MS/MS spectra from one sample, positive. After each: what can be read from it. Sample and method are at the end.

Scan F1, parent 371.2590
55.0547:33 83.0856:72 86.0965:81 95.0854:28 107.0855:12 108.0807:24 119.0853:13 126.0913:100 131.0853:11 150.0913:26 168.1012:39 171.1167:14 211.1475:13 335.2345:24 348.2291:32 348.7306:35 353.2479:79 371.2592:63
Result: Precursor loses H2O to 353.2479. Fragments with one fitting formula: 171.1167 C13H15+, 131.0853 C10H11+, 119.0853 C9H11+, 108.0807 C7H10N+, 107.0855 C8H11+, 95.0854 C7H11+, 86.0965 C5H12N+, 83.0856 C6H11+, 55.0547 C4H7+. Commonly read as 86.0965 (leucine or isoleucine immonium), though other structures fit. No formula scored well. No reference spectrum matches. Elutes at 223 s.

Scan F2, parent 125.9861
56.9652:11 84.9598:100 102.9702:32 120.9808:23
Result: Reads as calcium adduct ion (CaC3H4NO2+). Elutes at 223 s.

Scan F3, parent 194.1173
58.0656:15[C3H8N+ (loss of C8H8O2)] 81.0700:1 93.0697:1 107.0492:4[C7H7O+ (loss of C4H9NO)] 109.9585:1 135.0440:51[C8H7O2+ (loss of C3H9N)] 136.0476:1 147.1166:1 170.9736:1 194.1175:100[C11H16NO2+ (precursor)]
Result: [M]+ of C11H16NO2; best candidate, uncertain: (4-carboxyphenyl)methyl-trimethylazanium, C[N+](C)(C)Cc1ccc(C(=O)O)cc1. Elutes at 224 s.
Ranked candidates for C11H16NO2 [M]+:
(4-carboxyphenyl)methyl-trimethylazanium, C[N+](C)(C)Cc1ccc(C(=O)O)cc1: 57%
(3-carboxyphenyl)methyl-trimethylazanium, C[N+](C)(C)Cc1cccc(C(=O)O)c1: 6%
not listed: 37%

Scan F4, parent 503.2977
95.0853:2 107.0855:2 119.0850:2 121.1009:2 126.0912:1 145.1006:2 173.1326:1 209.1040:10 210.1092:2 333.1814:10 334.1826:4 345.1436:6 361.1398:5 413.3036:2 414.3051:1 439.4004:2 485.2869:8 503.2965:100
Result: Precursor loses H2O to 485.2869. Fragments with one fitting formula: 173.1326 C13H17+, 145.1006 C11H13+, 121.1009 C9H13+, 119.0850 C9H11+, 107.0855 C8H11+, 95.0853 C7H11+. No formula scored well. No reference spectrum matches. Elutes at 224 s.

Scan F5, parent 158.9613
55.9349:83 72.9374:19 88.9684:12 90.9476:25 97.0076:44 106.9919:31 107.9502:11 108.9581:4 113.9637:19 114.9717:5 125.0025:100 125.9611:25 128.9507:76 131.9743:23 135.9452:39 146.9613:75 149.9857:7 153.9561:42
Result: Likely inorganic or metal-containing ion. Elutes at 224 s.

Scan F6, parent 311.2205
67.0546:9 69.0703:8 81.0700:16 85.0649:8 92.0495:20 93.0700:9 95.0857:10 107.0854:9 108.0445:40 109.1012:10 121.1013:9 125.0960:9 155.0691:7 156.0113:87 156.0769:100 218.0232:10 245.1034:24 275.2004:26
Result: The ion is C18H31O4+. Elutes at 224 s.

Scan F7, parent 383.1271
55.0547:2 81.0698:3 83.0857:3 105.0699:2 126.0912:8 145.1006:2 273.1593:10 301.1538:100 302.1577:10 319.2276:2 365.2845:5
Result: Tentative formulas, best first: C17H23N2O6S+ (80% of fragment height). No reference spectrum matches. Elutes at 225 s.

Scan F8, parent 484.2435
95.0855:3 241.1185:5[C11H17N2O4+] 341.1485:3 359.1601:100[C19H23N2O5+ (loss of C7H11NO)] 360.1639:8 395.2947:5 413.3064:3 484.2396:11[C26H34N3O6+ (precursor)]
Result: Best ion formula, uncertain: C26H34N3O6+. Elutes at 225 s.

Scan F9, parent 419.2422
81.0700:35[C6H9+] 95.0854:34[C7H11+] 101.0594:24[C5H9O2+] 107.0855:26[C8H11+] 109.1012:26[C8H13+] 119.0853:27[C9H11+] 121.1012:34[C9H13+] 133.1014:20[C10H13+] 145.1012:24[C11H13+] 157.1011:24[C12H13+] 159.1168:29[C12H15+] 337.2159:26[C23H29O2+ (loss of CH6O4)] 365.2090:51 383.2197:80[C24H31O4+ (loss of 2 H2O)] 383.2966:22 401.2297:100 401.3065:27 419.2423:76[C24H35O6+ (precursor)]
Result: The ion is C24H35O6+. Elutes at 225 s.

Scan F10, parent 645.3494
126.0913:14[C7H12NO+] 164.0706:16[C9H10NO2+] 180.1018:13[C10H14NO2+] 182.0810:20[C9H12NO3+] 196.0968:49[C10H14NO3+] 292.1185:11[C15H18NO5+] 299.1365:11 321.1808:15[C17H25N2O4+] 344.1698:11[C16H26NO7+] 359.1602:18[C19H23N2O5+] 377.1707:100[C19H25N2O6+] 378.1737:11 466.2348:37[C26H32N3O5+ (loss of C7H17NO4)] 484.2437:28[C26H34N3O6+ (loss of C7H15NO3)] 502.2544:96[C26H36N3O7+ (loss of C7H13NO2)] 503.2556:10 591.3184:11[C33H43N4O6+ (loss of 3 H2O)] 609.3269:13[C33H45N4O7+ (loss of 2 H2O)]
Result: C33H49N4O9+; most likely C33H48N4O9 as [M+H]+. No structure assigned. This scan alone may not settle the call. Elutes at 226 s.

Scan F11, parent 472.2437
124.0756:6[C7H10NO+] 168.0656:6[C8H10NO3+] 180.1018:100[C10H14NO2+] 181.1054:6 303.1694:32[C17H23N2O3+ (loss of C8H11NO3)] 304.1723:3 346.1488:2 347.1602:32[C18H23N2O5+ (loss of C7H11NO)] 348.1649:3 472.2407:7[C25H34N3O6+ (precursor)]
Result: Best ion formula, uncertain: C25H34N3O6+. Another ion of the same compound would help confirm this. Elutes at 227 s.

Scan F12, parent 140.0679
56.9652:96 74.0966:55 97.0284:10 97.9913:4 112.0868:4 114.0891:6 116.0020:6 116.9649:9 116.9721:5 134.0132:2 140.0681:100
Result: No formula scored well. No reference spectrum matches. Elutes at 227 s.

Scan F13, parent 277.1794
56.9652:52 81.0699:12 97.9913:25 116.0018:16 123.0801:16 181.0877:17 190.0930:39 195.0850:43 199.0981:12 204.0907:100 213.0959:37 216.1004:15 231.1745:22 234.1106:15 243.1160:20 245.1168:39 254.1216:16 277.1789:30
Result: The ion is C17H25O3+. This scan alone may not settle the call. Much of the strong signal is not assigned to this ion. Elutes at 228 s.

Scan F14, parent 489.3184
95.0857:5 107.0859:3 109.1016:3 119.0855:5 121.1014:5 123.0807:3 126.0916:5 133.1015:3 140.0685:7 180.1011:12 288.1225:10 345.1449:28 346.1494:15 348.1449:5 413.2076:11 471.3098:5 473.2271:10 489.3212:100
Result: Best ion formula, uncertain: C27H46NaO6+. This scan alone may not settle the call. Elutes at 228 s.

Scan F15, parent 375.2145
81.0700:27[C6H9+] 93.0701:26[C7H9+] 95.0854:28[C7H11+] 105.0700:12[C8H9+] 107.0855:26[C8H11+] 109.1014:11[C8H13+] 121.1010:28[C9H13+] 133.1009:32[C10H13+] 135.1165:14[C10H15+] 147.1166:25[C11H15+] 159.1169:24[C12H15+] 232.0951:21 297.1840:12 333.2060:38[C20H29O4+ (loss of H3NaO)] 339.2313:36 356.2657:100 357.2044:20[C20H30NaO4+ (loss of H2O)] 357.2761:19
Result: Best ion formula, uncertain: C20H32NaO5+. This scan alone may not settle the call. Elutes at 229 s.
Ranked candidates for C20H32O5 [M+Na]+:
PGI2, CCCCCC(O)C=CC1C(O)CC2OC(=CCCCC(=O)O)CC21: 8%
PGD2 (LMFA03010004), CCCCCC(O)C=CC1C(=O)CC(O)C1CC=CCCCC(=O)O: 4%
not listed: 88%

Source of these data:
Sample origin: Rattus norvegicus
MS platform: maXis
Preparation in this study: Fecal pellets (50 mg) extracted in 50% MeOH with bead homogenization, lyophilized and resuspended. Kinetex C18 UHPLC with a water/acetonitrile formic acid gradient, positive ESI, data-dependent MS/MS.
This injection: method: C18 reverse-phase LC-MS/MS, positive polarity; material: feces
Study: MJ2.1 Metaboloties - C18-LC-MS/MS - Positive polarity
